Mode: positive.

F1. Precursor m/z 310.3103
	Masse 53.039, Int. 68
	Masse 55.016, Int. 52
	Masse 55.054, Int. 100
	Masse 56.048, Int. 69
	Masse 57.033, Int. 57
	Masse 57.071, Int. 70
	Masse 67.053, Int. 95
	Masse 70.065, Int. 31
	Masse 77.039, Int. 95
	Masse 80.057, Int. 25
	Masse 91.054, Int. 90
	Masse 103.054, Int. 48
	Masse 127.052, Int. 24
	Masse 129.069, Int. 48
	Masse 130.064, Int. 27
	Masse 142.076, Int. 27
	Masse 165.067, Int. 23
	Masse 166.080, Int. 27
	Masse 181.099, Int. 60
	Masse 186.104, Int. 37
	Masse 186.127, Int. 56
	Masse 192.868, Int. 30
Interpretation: Tentative composition C20H40NO+. Retention time: 127 s.

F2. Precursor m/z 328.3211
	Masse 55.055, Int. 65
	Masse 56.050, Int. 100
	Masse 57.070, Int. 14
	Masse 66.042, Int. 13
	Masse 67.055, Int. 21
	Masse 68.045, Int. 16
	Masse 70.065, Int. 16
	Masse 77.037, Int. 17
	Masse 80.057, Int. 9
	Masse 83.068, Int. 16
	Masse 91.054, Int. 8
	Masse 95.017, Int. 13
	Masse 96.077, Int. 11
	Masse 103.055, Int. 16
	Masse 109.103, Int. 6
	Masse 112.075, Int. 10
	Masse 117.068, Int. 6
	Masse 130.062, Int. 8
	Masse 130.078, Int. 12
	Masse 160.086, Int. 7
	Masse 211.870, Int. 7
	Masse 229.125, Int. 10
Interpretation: Composition C20H42NO2+; not identified further. Retention time: 126 s.

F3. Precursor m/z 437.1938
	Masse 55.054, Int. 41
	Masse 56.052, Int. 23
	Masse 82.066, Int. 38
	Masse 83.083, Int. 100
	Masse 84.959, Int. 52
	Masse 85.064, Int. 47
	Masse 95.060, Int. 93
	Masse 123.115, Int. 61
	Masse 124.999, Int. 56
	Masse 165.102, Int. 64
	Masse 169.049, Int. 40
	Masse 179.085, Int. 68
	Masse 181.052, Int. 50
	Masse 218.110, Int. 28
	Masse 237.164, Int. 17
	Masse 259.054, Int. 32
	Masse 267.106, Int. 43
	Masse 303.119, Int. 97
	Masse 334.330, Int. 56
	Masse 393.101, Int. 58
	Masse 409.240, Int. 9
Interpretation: Tentative composition C24H30NaO6+. This scan alone may not settle the call. Some main peaks are unassigned, so the spectrum may be mixed. Retention time: 135 s.

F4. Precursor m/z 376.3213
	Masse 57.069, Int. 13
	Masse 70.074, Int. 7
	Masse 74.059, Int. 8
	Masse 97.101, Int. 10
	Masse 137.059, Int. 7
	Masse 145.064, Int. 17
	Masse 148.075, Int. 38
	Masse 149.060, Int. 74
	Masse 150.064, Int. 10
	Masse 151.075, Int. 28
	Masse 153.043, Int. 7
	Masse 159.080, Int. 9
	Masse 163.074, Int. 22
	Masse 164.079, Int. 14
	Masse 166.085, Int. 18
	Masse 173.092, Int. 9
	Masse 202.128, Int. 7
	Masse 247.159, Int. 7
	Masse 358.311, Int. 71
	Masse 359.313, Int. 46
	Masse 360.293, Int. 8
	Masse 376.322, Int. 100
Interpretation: Tentative composition C24H42NO2+. Retention time: 125 s.
Assigned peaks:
- 57.069 = C4H9+
- 74.059 = C3H8NO+
- 97.101 = C7H13+
- 137.059 = C8H9O2+
- 145.064 = C10H9O+
- 148.075 = C9H10NO+
- 149.060 = C9H9O2+
- 151.075 = C9H11O2+
- 159.080 = C11H11O+
- 163.074 = C10H11O2+
- 166.085 = C9H12NO2+
- 358.311 = C24H40NO+
- 376.322 = C24H42NO2+ (precursor)

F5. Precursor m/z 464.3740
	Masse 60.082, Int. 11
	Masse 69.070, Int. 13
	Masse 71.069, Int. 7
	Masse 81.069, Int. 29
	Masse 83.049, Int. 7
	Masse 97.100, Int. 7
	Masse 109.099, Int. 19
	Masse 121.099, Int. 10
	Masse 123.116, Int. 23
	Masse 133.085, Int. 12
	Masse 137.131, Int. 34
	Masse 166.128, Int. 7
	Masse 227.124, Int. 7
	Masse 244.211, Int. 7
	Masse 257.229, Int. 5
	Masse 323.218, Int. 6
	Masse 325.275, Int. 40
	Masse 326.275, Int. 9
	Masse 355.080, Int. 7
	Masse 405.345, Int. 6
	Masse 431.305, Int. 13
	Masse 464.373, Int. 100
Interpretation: Tentative composition C28H50NO4+. Retention time: 136 s.

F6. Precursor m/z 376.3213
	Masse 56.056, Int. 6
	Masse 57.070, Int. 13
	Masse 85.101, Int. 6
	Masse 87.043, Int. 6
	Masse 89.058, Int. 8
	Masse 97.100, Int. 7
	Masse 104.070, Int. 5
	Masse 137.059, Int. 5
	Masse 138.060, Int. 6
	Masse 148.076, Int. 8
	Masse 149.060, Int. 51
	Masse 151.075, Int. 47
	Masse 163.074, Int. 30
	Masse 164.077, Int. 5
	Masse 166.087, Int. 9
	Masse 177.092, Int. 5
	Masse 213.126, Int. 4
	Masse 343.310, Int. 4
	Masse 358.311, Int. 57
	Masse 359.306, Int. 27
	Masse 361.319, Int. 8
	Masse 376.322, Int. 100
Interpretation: Tentatively CCCCCCCCCCCCCCCCNC(C(=O)O)c1ccccc1 or a related isomer (C24H41NO2, [M+H]+). Retention time: 136 s.
Assigned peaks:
- 57.070 = C4H9+
- 85.101 = C6H13+
- 97.100 = C7H13+
- 104.070 = C4H10NO2+
- 137.059 = C8H9O2+
- 148.076 = C9H10NO+
- 149.060 = C9H9O2+
- 151.075 = C9H11O2+
- 163.074 = C10H11O2+
- 358.311 = C24H40NO+
- 376.322 = C24H42NO2+ (precursor)
Ranked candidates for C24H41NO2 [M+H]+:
- CCCCCCCCCCCCCCCCNC(C(=O)O)c1ccccc1 31%
- not listed 69%

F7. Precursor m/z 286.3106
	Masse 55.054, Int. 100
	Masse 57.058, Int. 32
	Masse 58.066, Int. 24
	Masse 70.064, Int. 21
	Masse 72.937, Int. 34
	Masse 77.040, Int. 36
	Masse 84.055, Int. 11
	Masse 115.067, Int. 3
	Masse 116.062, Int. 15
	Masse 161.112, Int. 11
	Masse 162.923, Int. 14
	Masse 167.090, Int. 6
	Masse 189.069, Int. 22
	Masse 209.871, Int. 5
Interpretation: Tentative composition C18H40NO+. Retention time: 123 s.

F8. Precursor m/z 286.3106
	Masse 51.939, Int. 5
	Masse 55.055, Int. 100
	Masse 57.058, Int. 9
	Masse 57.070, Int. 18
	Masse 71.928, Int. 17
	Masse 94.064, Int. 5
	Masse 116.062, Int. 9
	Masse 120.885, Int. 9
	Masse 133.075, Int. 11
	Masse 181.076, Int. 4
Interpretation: Tentative composition C18H40NO+. Retention time: 121 s.
Assigned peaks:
- 55.055 = C4H7+
- 57.070 = C4H9+

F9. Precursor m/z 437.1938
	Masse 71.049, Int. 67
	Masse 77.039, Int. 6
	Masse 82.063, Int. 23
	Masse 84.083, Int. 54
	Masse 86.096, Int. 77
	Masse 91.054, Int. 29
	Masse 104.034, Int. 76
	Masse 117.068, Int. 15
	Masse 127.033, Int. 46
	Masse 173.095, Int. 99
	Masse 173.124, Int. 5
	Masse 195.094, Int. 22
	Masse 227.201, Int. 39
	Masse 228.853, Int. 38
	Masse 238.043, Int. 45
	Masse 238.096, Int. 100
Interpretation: By mass alone: 104.034 C3H6NO3+, 91.054 C7H7+, 86.096 C5H12N+, 77.039 C6H5+, 71.049 C4H7O+. Commonly read as 91.054 (benzyl or tropylium), 86.096 (leucine or isoleucine immonium), though other structures fit. Retention time: 133 s.

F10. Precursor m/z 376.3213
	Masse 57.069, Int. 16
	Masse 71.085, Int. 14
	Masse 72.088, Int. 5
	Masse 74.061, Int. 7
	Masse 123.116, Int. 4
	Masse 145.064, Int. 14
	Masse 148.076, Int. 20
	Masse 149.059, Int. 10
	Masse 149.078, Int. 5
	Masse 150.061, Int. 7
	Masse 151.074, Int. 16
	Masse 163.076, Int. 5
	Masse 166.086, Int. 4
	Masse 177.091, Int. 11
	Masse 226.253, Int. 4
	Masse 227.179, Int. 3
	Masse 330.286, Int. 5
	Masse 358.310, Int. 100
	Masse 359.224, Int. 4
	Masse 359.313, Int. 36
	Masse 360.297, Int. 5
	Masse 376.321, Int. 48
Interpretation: Tentative composition C24H42NO2+. Retention time: 123 s.
Assigned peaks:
- 57.069 = C4H9+
- 71.085 = C5H11+
- 74.061 = C3H8NO+
- 145.064 = C10H9O+
- 148.076 = C9H10NO+
- 149.059 = C9H9O2+
- 151.074 = C9H11O2+
- 163.076 = C10H11O2+
- 177.091 = C11H13O2+
- 358.310 = C24H40NO+
- 376.321 = C24H42NO2+ (precursor)

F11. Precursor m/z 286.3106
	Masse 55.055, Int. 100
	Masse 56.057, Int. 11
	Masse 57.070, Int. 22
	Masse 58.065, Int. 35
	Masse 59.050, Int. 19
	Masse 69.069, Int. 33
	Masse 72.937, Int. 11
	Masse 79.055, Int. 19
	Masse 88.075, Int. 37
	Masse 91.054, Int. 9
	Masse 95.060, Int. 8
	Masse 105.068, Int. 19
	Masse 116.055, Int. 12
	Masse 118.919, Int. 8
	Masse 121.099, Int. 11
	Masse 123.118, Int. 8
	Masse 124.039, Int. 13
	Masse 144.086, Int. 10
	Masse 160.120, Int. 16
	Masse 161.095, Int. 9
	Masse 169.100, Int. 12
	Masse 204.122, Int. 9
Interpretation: Ion C18H40NO+, likely [M+H]+ of C18H39NO; structure open. Retention time: 126 s.
Assigned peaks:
- 55.055 = C4H7+
- 57.070 = C4H9+
- 58.065 = C3H8N+
- 59.050 = C3H7O+
- 69.069 = C5H9+
- 88.075 = C4H10NO+

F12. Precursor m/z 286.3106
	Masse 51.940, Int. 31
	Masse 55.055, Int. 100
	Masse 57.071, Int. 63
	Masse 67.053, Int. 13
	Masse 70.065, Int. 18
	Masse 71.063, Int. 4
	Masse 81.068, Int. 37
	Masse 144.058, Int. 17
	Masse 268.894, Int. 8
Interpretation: Ion C18H40NO+, likely [M+H]+ of C18H39NO; structure open. Retention time: 126 s.
Assigned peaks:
- 55.055 = C4H7+
- 57.071 = C4H9+
- 70.065 = C4H8N+

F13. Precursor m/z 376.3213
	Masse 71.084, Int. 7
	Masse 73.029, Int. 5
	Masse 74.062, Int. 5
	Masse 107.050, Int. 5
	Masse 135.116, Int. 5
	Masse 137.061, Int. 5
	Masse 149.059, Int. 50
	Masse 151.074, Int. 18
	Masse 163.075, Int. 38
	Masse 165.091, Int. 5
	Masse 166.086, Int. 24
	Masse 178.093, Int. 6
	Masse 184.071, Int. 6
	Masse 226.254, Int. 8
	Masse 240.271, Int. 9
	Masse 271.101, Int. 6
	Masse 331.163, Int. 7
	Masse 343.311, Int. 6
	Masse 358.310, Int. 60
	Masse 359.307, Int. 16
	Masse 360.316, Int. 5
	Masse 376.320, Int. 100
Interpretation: Tentative composition C24H42NO2+. Retention time: 137 s.
Assigned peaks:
- 73.029 = C3H5O2+
- 135.116 = C10H15+
- 149.059 = C9H9O2+
- 151.074 = C9H11O2+
- 163.075 = C10H11O2+
- 165.091 = C10H13O2+
- 166.086 = C9H12NO2+
- 358.310 = C24H40NO+
- 376.320 = C24H42NO2+ (precursor)
Ranked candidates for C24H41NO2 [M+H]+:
- CC(CCC(N)=O)C1CCC2C3CCC4CC(O)CCC4(C)C3CCC12C 14%
- not listed 86%

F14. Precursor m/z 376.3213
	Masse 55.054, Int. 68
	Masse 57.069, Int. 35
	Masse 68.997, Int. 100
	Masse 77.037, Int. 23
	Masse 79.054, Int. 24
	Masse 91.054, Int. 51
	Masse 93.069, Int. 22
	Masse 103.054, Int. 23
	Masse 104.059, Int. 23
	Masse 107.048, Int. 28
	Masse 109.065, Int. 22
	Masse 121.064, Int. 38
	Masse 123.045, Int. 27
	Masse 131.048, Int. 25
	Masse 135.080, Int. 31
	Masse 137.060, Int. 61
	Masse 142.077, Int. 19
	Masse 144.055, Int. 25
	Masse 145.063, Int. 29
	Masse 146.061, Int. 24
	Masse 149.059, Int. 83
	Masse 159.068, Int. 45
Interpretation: Tentative composition C24H42NO2+. Retention time: 125 s.
Assigned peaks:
- 55.054 = C4H7+
- 57.069 = C4H9+
- 68.997 = C3HO2+
- 77.037 = C6H5+
- 79.054 = C6H7+
- 91.054 = C7H7+
- 93.069 = C7H9+
- 103.054 = C8H7+
- 107.048 = C7H7O+
- 109.065 = C7H9O+
- 121.064 = C8H9O+
- 135.080 = C9H11O+
- 137.060 = C8H9O2+
- 142.077 = C11H10+•
- 149.059 = C9H9O2+

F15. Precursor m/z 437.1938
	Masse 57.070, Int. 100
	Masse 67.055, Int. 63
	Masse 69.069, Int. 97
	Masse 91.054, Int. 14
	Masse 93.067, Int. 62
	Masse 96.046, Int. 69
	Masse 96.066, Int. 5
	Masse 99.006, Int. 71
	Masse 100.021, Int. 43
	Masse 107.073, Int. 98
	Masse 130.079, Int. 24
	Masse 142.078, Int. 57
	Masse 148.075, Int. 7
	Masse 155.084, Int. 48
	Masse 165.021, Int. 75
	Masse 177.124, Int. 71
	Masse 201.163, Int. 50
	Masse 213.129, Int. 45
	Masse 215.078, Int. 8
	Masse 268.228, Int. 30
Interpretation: Tentative composition C24H30NaO6+. This scan alone may not settle the call. Retention time: 124 s.
Assigned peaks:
- 57.070 = C4H9+
- 69.069 = C5H9+
- 91.054 = C7H7+
- 99.006 = C2H4NaO3+
- 142.078 = C11H10+•
- 155.084 = C12H11+
- 177.124 = C10H18NaO+
- 201.163 = C15H21+

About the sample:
Organism or sample type: Tunicata
Instrument: 6545 Q-TOF LC/MS
Preparation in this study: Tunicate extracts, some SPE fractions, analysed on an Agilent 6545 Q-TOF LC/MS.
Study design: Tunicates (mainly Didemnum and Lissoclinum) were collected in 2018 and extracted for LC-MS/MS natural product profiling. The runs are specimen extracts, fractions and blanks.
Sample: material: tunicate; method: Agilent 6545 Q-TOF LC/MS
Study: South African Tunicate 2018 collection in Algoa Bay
